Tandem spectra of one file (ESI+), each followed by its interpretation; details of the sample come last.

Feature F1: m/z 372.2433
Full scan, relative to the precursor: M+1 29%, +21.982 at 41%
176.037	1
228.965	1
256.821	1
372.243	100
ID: Ion formula probably C25H30N3+. RT 2.1 min. Energy setting: 23.

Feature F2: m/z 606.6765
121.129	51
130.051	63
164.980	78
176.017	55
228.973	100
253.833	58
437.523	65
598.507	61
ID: Likely inorganic or metal-containing ion. Estimated probability 0.65. RT 22.8 min. Energy setting: 23.

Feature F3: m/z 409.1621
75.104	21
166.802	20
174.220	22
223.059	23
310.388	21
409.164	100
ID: Ion formula probably C22H26NaO6+. RT 25.2 min. Energy setting: 23.

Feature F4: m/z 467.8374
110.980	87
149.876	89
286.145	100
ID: Likely inorganic or metal-containing ion. A better scan would help confirm this. Estimated probability 0.68. RT 22.5 min. Energy setting: 23.

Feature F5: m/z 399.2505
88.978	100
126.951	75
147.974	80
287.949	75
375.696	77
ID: Tentatively Tri(butoxyethyl)phosphate, CCCCOCCOP(=O)(OCCOCCCC)OCCOCCCC (C18H39O7P, [M+H]+). The spectrum may be mixed. RT 29.9 min. Energy setting: 23.

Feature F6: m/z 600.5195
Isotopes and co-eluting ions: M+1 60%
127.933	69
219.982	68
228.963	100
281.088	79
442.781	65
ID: Likely inorganic or metal-containing ion. Estimated probability 0.65. RT 11.4 min. Energy setting: 23.

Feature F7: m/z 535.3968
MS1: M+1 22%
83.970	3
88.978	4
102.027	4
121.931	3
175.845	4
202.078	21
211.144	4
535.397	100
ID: Tentative formulas, best first: C26H56N4O5P+ (score 0.25, explains 53%). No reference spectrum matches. RT 27.7 min. Energy setting: 23.

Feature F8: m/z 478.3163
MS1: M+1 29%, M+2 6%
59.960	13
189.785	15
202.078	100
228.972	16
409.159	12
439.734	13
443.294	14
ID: Tentative formulas, best first: C27H44NO6+ (score 0.19, explains 31%). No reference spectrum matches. RT 26.4 min. Energy setting: 23.

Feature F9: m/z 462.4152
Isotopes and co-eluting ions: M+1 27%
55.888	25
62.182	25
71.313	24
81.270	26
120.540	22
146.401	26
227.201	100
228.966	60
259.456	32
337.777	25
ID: Ion formula probably C26H56NO5+. Some main peaks are unassigned, so the spectrum may be mixed. RT 6.2 min. Energy setting: 23.

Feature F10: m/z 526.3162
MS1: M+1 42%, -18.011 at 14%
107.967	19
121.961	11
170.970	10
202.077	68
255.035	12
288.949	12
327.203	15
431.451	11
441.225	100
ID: Formula: undetermined. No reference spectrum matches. RT 14.2 min. Energy setting: 23.

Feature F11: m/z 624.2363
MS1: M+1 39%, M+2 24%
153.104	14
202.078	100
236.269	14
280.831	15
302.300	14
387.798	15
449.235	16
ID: Tentative formulas, best first: C33H39NO9P+ (score 0.10, explains 54%). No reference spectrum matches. RT 22.8 min. Energy setting: 23.

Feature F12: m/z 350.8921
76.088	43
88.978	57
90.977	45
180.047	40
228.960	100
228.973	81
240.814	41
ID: Likely inorganic or metal-containing ion. A better scan would help confirm this. Estimated probability 0.78. RT 30.0 min. Energy setting: 23.

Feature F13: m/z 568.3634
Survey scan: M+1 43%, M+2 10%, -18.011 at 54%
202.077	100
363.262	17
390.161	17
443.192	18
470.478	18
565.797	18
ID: Tentative formulas, best first: C34H50NO6+ (score 0.31, explains 46%). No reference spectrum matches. RT 22.3 min. Energy setting: 23.

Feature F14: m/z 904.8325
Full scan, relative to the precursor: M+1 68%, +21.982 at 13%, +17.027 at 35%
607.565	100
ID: C57H110NO6+; most likely C57H106O6 as [M+NH4]+. No structure assigned. Likely class: Glycerolipids. Estimated probability 0.82. RT 13.3 min. Energy setting: 23.
Peak assignments: m/z 607.565 C39H75O4+

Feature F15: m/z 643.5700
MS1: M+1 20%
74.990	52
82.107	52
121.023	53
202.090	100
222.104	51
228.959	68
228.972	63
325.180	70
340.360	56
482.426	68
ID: Composition C38H76NO6+; not identified further. The selected precursor is its M+1 isotope peak. RT 10.0 min. Energy setting: 23.

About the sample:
Organism or sample type: Homo sapiens
MS platform: Thermo Orbitrap Exploris 240
This injection: treatment: mock infection; material: cultured fibroblast cells; strain: HFF-hTERT fibroblasts; time: 48 hours post infection; chromatography: Reversed phase; Phenomenex Kinetex C18 (100 x 2.1mm,2.6um)
Dataset: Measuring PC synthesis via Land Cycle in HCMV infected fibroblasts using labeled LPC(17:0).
